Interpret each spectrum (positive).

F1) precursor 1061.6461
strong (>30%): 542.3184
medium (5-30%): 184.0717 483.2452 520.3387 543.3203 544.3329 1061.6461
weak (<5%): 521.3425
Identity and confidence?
Best ion formula, uncertain: C52H100N2NaO14P2+. Much of the strong signal is not assigned to this ion. Retention time: 381 s.

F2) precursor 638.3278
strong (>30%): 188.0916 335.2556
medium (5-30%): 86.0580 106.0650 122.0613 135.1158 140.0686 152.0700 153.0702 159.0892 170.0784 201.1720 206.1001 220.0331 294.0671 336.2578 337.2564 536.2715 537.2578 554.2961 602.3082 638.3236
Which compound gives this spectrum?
Likely Hexosyl LPE 18:3, CCC=CCC=CCC=CCCCCCCCC(=O)OC(CO)COP(=O)(O)OCCNC1OC(CO)C(O)C(O)C1O or a close isomer (C29H52NO12P, [M+H]+). (p = 0.76). Retention time: 357 s.
Fragment ions: 638.3236 = C29H53NO12P+ precursor; 537.2578 = C28H42O8P+; 337.2564 = C17H37O6+; 335.2556 = C21H35O3+; 188.0916 = C8H14NO4+; 152.0700 = C8H10NO2+; 135.1158 = C10H15+; 106.0650 = C7H8N+
Ranked candidates for C29H52NO12P [M+H]+: Hexosyl LPE 18:3, CCC=CCC=CCC=CCCCCCCCC(=O)OC(CO)COP(=O)(O)OCCNC1OC(CO)C(O)C(O)C1O: 47%; other: 53%

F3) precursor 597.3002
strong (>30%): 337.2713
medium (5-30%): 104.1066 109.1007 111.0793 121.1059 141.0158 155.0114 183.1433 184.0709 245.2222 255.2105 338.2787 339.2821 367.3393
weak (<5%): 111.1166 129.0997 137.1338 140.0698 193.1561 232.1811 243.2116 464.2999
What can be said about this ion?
A weak lead: LPI 18:2, C27H49O12P, [M+H]+. This scan alone may not settle the call. (p = 0.61). Retention time: 368 s.
Fragment ions: 337.2713 = C21H37O3+; 111.1166 = C8H15+; 111.0793 = C7H11O+; 109.1007 = C8H13+

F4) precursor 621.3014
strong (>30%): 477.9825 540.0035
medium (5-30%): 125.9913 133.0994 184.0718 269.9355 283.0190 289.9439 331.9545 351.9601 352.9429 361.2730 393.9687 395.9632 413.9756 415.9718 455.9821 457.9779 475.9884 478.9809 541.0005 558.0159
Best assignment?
The ion is C29H50O12P+. This scan alone may not settle the call. Much of the strong signal is not assigned to this ion. Retention time: 372 s.

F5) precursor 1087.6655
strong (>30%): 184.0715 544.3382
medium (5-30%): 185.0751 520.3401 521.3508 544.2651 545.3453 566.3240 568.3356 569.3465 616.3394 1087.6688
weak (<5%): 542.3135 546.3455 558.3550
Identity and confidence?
The ion is C56H101N2O14P2+. Much of the strong signal is not assigned to this ion. Retention time: 384 s.

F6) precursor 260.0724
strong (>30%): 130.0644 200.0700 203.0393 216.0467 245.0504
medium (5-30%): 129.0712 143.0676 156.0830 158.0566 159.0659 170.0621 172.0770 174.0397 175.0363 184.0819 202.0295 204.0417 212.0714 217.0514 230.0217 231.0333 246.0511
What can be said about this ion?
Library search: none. No formula scored well. Fragments with one fitting formula: 159.0659 C8H7N4+, 130.0644 C9H8N+. Retention time: 374 s.

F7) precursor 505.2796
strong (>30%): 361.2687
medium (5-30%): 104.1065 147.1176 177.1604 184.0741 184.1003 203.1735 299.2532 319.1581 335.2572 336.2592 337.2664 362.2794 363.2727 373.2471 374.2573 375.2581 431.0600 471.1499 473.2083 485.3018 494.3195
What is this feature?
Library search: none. No formula scored well. Fragments with one fitting formula: 104.1065 C5H14NO+. Retention time: 377 s.

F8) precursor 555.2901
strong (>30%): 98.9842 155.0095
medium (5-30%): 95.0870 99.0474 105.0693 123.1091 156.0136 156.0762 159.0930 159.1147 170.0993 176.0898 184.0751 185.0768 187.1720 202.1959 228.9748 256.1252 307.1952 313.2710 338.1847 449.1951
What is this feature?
Probably LPI 16:0, C25H49O12P, as [M+H-H2O]+. This scan alone may not settle the call. (p = 0.70). Retention time: 385 s.
Fragment ions: 313.2710 = C19H37O3+; 155.0095 = C3H8O5P+; 105.0693 = C8H9+; 98.9842 = H4O4P+

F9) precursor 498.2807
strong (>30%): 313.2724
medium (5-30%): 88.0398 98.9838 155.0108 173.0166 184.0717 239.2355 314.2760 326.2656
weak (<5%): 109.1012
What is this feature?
Probably LPS 16:0, C22H44NO9P, as [M+H]+. (p = 0.74). Retention time: 390 s.
Fragment ions: 313.2724 = C19H37O3+; 239.2355 = C16H31O+; 184.0717 = C5H15NO4P+; 109.1012 = C8H13+; 98.9838 = H4O4P+; 88.0398 = C3H6NO2+

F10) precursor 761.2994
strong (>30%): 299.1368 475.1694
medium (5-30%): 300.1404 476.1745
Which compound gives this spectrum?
Tentatively Bilirubin glucuronide, C=CC1=C(C)C(=Cc2[nH]c(Cc3[nH]c(C=C4NC(=O)C(C)=C4C=C)c(C)c3CCC(=O)O)c(CCC(=O)OC3OC(C(=O)O)C(O)C(O)C3O)c2C)NC1=O or a related isomer (C39H44N4O12, [M+H]+). Class: Tetrapyrroles and derivatives. (p = 0.53). Retention time: 341 s.
Fragment ions: 475.1694 = C23H27N2O9+; 299.1368 = C17H19N2O3+
Ranked candidates for C39H44N4O12 [M+H]+: Bilirubin glucuronide, C=CC1=C(C)C(=Cc2[nH]c(Cc3[nH]c(C=C4NC(=O)C(C)=C4C=C)c(C)c3CCC(=O)O)c(CCC(=O)OC3OC(C(=O)O)C(O)C(O)C3O)c2C)NC1=O: 23%; mono(glucosyluronic acid)bilirubin, C=CC1=C(C)C(=Cc2[nH]c(Cc3[nH]c(C=C4NC(=O)C(C)=C4C=C)c(C)c3CCC(=O)OC3OC(C(=O)O)C(O)C(O)C3O)c(CCC(=O)O)c2C)NC1=O: 21%; C=CC1=C(C)C(=Cc2[nH]c(Cc3[nH]c(C=C4NC(=O)C(C)=C4C=C)c(C)c3CCC(=O)O)c(CCC(=O)OC3C(O)C(O)OC(C(=O)O)C3O)c2C)NC1=O: 3%; C=CC1=C(C)C(=Cc2[nH]c(Cc3[nH]c(C=C4NC(=O)C(C)=C4C=C)c(C)c3CCC(=O)O)c(CCC(=O)OC3C(O)OC(C(=O)O)C(O)C3O)c2C)NC1=O: 3%; other: 50%

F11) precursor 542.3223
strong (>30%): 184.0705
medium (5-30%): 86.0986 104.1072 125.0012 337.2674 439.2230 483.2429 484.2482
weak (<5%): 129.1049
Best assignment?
The ion is C28H49NO7P+. This scan alone may not settle the call. Retention time: 394 s.

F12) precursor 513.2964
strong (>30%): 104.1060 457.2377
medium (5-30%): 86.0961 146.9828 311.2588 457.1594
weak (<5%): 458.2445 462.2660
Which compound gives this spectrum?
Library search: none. No formula scored well. Fragments with one fitting formula: 104.1060 C5H14NO+, 86.0961 C5H12N+. Retention time: 376 s.

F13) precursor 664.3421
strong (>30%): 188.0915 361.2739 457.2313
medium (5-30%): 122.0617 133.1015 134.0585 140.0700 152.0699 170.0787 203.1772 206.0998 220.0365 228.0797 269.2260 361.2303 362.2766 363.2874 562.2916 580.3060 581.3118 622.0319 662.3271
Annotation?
Best ion formula, uncertain: C31H55NO12P+. (p = 0.56). Retention time: 372 s.
Fragment ions: 562.2916 = C30H45NO7P+; 457.2313 = C23H38O7P+; 363.2874 = C23H39O3+; 361.2739 = C26H35N+•; 269.2260 = C20H29+; 228.0797 = C17H10N+; 220.0365 = C7H11NO5P+; 188.0915 = C8H14NO4+; 152.0699 = C8H10NO2+; 140.0700 = C7H10NO2+; 134.0585 = C8H8NO+
Ranked candidates for C31H54NO12P [M+H]+: CCCCCC=CCC=CCC=CCC=CCCCC(=O)OC(CO)COP(=O)(O)OCCNCC1(O)OCC(O)C(O)C1O (in silico): 11%; CCCCCC=CCC=CCC=CCC=CCCCC(=O)OCC(O)COP(=O)(O)OCCNCC1(O)OCC(O)C(O)C1O (in silico): 3%; other: 86%

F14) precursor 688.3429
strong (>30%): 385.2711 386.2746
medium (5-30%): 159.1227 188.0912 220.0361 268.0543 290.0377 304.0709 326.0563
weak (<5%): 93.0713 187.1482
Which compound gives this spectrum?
Best ion formula, uncertain: C33H55NO12P+. (p = 0.66). Retention time: 370 s.
Fragment ions: 385.2711 = C25H37O3+; 326.0563 = C17H13NO4P+; 304.0709 = C15H15NO4P+; 220.0361 = C7H11NO5P+; 188.0912 = C8H14NO4+
Ranked candidates for C33H54NO12P [M+H]+: CCC=CCC=CCC=CCC=CCC=CCC=CCCC(=O)OC(CO)COP(=O)(O)OCCNCC1(O)OCC(O)C(O)C1O: 33%; CCC=CCC=CCC=CCC=CCC=CCC=CCCC(=O)OCC(O)COP(=O)(O)OCCNCC1(O)OCC(O)C(O)C1O: 14%; other: 53%

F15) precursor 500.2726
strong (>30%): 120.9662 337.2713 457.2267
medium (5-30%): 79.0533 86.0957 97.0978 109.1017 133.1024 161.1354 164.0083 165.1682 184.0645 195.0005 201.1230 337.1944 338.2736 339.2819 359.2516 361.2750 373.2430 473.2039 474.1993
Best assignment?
Probably LPE 18:2, C23H44NO7P, as [M+Na]+. Retention time: 377 s.

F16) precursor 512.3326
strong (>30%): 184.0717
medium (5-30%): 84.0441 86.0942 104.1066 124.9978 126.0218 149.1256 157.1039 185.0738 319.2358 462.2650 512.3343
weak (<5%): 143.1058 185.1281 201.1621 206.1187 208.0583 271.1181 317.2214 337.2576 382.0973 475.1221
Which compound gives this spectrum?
Likely formula C24H50NO8P ([M+H]+, ion C24H51NO8P+). (p = 0.80). Retention time: 333 s.
Fragment ions: 512.3343 = C24H51NO8P+ precursor; 317.2214 = C17H34O3P+; 201.1621 = C15H21+; 184.0717 = C5H15NO4P+; 143.1058 = C8H15O2+; 104.1066 = C5H14NO+; 84.0441 = C4H6NO+

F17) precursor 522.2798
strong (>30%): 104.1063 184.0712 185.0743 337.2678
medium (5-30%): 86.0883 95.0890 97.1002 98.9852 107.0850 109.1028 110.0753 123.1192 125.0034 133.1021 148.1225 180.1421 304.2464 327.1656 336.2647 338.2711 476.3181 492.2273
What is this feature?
Likely formula C24H44NO9P ([M+H]+, ion C24H45NO9P+). (p = 0.76). Retention time: 374 s.
Fragment ions: 336.2647 = C17H39NO3P+; 327.1656 = C16H25NO6+•; 304.2464 = C16H34NO4+; 184.0712 = C9H12O4+•; 107.0850 = C8H11+; 104.1063 = C5H14NO+; 97.1002 = C7H13+

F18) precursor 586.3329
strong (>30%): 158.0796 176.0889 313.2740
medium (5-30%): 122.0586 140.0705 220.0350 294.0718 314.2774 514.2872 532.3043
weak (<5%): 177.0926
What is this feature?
Likely formula C26H52NO11P ([M+H]+, ion C26H53NO11P+). Class: Glycerophospholipids. (p = 0.77). Retention time: 391 s.
Fragment ions: 313.2740 = C22H35N+•; 294.0718 = C10H17NO7P+; 220.0350 = C7H11NO5P+; 158.0796 = C7H12NO3+; 140.0705 = C7H10NO2+; 122.0586 = C7H8NO+

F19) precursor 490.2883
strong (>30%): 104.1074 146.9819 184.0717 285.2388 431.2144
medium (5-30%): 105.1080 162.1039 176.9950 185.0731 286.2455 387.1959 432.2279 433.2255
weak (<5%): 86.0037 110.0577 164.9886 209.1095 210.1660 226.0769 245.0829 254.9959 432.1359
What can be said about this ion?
A weak lead: LPC 14:0, C22H46NO7P, [M+Na]+. This scan alone may not settle the call. (p = 0.55). Retention time: 364 s.
Fragment ions: 431.2144 = C19H37NaO7P+ loss of C3H9N; 146.9819 = C2H5NaO4P+; 110.0577 = C4H9NNaO+; 104.1074 = C5H14NO+

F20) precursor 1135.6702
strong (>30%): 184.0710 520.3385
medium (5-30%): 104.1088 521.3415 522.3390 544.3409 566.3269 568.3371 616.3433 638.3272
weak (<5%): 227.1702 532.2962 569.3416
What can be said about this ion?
Best ion formula, uncertain: C60H101N2O14P2+. This scan alone may not settle the call. Much of the strong signal is not assigned to this ion. Retention time: 384 s.

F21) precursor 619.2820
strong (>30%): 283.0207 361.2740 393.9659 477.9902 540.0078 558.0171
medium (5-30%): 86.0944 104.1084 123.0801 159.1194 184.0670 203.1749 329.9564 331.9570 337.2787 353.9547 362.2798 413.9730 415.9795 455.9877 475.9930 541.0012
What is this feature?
Best ion formula, uncertain: C27H49NaO12P+. This scan alone may not settle the call. Much of the strong signal is not assigned to this ion. Retention time: 369 s.

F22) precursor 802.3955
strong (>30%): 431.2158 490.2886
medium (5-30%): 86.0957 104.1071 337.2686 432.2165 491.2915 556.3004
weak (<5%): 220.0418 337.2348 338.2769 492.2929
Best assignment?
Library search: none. No formula scored well. Fragments with one fitting formula: 104.1071 C5H14NO+, 86.0957 C5H12N+. Retention time: 364 s.

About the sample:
Species: Mus musculus
Acquired on: maXis
Study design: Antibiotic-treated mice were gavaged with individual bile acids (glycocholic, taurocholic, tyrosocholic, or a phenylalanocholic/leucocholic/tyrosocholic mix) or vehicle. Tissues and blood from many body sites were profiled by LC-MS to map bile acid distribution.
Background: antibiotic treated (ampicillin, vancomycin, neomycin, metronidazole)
Extract: methanol-water (7:3)
Material: duodenum
Method: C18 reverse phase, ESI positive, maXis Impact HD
Health: healthy
Treatment: gavage of Glycocholic acid
Project: Antibiotic Mice All Tissue
Tags: Antibiotics, Bile Acids, Mice tissue
